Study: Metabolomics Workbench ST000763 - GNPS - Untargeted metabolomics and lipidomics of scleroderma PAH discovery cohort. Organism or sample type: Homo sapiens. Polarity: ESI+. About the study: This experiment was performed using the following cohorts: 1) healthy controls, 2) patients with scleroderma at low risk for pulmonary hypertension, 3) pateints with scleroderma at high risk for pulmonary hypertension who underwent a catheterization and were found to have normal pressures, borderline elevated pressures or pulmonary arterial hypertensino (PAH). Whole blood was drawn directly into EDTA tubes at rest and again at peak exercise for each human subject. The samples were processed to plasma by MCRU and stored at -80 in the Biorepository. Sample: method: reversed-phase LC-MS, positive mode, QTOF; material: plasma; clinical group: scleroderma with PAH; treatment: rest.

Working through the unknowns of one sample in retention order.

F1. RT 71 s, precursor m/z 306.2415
big peaks (above 40% of base peak): [219.1741 [C15H23O+ loss of C4H9NO]]
mid-size peaks (10-40%): [203.1408]
small peaks (below 10%): [88.1136	161.1309]
Ion formula C19H32NO2+; adduct and structure open. Class: Benzene and substituted derivatives. This scan alone may not settle the call. (p = 0.96)

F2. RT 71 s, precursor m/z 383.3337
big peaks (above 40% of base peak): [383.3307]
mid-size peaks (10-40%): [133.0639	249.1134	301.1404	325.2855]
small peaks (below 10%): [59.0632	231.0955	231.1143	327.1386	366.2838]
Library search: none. Formula: undetermined.

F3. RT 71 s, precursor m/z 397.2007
big peaks (above 40% of base peak): [397.2000 [C24H29O5+ precursor]]
mid-size peaks (10-40%): [107.0856 [C8H11+]	119.0855 [C9H11+]	133.0645 [C9H9O+]	135.0804 [C9H11O+]	207.1013 [C12H15O3+]	263.1273 [C15H19O4+]]
small peaks (below 10%): [149.0964 [C10H13O+]	171.1166 [C13H15+]	199.1110 [C14H15O+]]
Tentative composition C24H29O5+. (p = 0.58).
Structure candidates for C24H30O6 [M+H-H2O]+, most likely first: Dimethyldibenzylidene sorbitol, Cc1ccc(C2OC3COC(c4ccc(C)c(C)c4)OC3C(C(O)CO)O2)cc1C (10%); Cc1cc(C)cc(C2OC3COC(c4cc(C)cc(C)c4)OC3C(C(O)CO)O2)c1 (3%); none of these (87%)

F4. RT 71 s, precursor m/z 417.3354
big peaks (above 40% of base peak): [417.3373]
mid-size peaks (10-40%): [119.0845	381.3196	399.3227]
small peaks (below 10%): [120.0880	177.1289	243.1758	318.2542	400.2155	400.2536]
C27H45O3+; most likely C27H44O3 as [M+H]+. No structure assigned.

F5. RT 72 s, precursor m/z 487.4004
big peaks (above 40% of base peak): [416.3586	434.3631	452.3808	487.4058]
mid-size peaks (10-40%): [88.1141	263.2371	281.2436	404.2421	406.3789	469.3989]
Tentative composition C28H55O6+.

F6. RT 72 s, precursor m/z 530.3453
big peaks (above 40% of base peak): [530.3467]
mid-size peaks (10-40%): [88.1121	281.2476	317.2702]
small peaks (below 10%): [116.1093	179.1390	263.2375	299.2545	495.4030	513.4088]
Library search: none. Formula: undetermined. Low-mass fragments fit 88.1121 C5H14N+.

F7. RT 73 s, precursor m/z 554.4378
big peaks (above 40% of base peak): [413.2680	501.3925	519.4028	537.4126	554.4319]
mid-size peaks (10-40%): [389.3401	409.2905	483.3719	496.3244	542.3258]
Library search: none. Formula: undetermined. Neutral losses: NH3 to 537.4126, H2O + NH3 to 519.4028.

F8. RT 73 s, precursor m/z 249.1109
big peaks (above 40% of base peak): [133.0652 [C9H9O+]	249.1106 [C14H17O4+ precursor]]
mid-size peaks (10-40%): [105.0708 [C8H9+]]
small peaks (below 10%): [143.0831	151.0771	166.1362	231.1017 [C14H15O3+ loss of H2O]	234.1491]
Tentative composition C14H17O4+. This scan alone may not settle the call. (p = 0.84)
